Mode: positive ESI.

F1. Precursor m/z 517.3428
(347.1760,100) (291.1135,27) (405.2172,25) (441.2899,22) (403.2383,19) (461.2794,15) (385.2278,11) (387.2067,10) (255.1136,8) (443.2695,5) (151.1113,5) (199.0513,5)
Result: Ion formula probably C31H50O4P+. Elutes at 1621 s.
Peak formulas, by exact mass: m/z 151.1113 C10H15O+ | m/z 199.0513 C9H12O3P+ | m/z 255.1136 C13H20O3P+ | m/z 291.1135 C16H20O3P+ | m/z 347.1760 C20H28O3P+ | m/z 387.2067 C23H32O3P+ | m/z 403.2383 C24H36O3P+ | m/z 405.2172 C23H34O4P+ | m/z 443.2695 C27H40O3P+ (C4H10O lost) | m/z 461.2794 C27H42O4P+ (C4H8 lost)

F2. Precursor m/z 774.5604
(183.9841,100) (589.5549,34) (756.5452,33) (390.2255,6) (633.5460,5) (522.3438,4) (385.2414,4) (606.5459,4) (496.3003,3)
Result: Ion formula probably C42H81NO9P+. Elutes at 1829 s.

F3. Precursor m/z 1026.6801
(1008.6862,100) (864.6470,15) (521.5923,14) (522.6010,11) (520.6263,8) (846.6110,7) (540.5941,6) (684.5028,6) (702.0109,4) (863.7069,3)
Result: Ion formula probably C52H98NO18+. The selected precursor is its M+2 isotope peak. Elutes at 2115 s.

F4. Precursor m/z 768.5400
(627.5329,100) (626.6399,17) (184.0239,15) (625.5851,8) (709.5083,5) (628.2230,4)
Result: Tentatively the lipid PE 38:5 (C43H76NO8P, [M+H]+). The selected precursor is its M+2 isotope peak. Elutes at 2386 s.

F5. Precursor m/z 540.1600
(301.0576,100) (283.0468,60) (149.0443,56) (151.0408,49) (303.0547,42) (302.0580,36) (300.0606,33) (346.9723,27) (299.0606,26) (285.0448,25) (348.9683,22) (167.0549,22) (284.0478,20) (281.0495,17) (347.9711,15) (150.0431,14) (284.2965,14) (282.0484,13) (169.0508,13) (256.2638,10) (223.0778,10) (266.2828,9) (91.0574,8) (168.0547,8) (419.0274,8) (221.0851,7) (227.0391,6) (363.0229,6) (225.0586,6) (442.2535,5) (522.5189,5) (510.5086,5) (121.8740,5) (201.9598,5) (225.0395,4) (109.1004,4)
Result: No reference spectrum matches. No formula scored well. By mass alone: 168.0547 C10H6N3+, 149.0443 C5H9O5+. Elutes at 2491 s.

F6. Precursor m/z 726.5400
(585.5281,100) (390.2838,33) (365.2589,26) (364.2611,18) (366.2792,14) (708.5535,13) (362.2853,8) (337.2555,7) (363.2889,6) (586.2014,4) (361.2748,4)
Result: Ion formula probably C41H77NO7P+. Elutes at 2630 s.

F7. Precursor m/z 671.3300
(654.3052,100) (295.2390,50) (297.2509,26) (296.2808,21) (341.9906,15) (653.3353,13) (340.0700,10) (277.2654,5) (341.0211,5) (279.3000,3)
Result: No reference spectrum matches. Tentative formulas, best first: C36H47F3N4O3P+ (score 0.10, explains 88%). Losses from the precursor: NH3 to 654.3052. Elutes at 2639 s.

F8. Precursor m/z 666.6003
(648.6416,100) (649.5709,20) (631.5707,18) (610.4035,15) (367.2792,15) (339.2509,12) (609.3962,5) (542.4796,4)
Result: Ion formula probably C41H80NO5+. Much of the strong signal is not assigned to this ion. Elutes at 3421 s.

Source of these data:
Organism: Homo sapiens
MS platform: LTQ Orbitrap Velos
Preparation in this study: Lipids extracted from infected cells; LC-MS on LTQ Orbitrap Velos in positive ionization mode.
Material: cells
Time: 72 h post-infection
Treatment: icSARS-CoV delta ORF6 mutant infection
Method: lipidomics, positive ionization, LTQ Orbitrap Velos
Strain: 2B4
Dose: MOI 5
Study: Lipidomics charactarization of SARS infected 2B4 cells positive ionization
Tags: proteomics
